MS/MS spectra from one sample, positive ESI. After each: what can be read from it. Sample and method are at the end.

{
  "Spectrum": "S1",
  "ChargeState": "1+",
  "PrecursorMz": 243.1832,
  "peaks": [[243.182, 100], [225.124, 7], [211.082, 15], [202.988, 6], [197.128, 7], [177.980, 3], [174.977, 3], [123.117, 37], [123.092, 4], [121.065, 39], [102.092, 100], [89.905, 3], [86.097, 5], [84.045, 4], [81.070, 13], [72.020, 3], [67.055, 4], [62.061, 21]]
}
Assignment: By mass alone: 123.117 C9H15+, 102.092 C5H12NO+, 81.070 C6H9+, 62.061 C2H8NO+. Retention time: 241 s.

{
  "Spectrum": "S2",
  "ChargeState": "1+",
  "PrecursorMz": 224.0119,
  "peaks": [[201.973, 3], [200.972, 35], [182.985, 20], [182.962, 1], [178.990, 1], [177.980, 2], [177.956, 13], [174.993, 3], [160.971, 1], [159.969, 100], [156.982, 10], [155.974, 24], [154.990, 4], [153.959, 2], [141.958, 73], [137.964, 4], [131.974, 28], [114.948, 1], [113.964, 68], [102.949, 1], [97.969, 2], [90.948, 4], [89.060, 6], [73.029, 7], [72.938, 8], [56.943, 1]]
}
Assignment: Likely inorganic or metal-containing ion. Retention time: 241 s.

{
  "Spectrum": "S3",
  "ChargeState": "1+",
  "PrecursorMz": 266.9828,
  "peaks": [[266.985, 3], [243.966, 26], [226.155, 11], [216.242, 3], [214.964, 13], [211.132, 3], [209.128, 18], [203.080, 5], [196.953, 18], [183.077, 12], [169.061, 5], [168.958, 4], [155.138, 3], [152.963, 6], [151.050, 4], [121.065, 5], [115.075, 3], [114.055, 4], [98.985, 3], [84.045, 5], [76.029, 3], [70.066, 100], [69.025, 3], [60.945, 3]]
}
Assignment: Not annotated. Retention time: 240 s.

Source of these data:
Organisms in the study include: Maribacter ulvicola strain DSM 15366, Algoriphagus sp. PR1, Zobellia uliginosa, Labrenzia sp. 011
Medium: marine broth
Extract: SPE with methanol steps (20, 50, 100%)
Study: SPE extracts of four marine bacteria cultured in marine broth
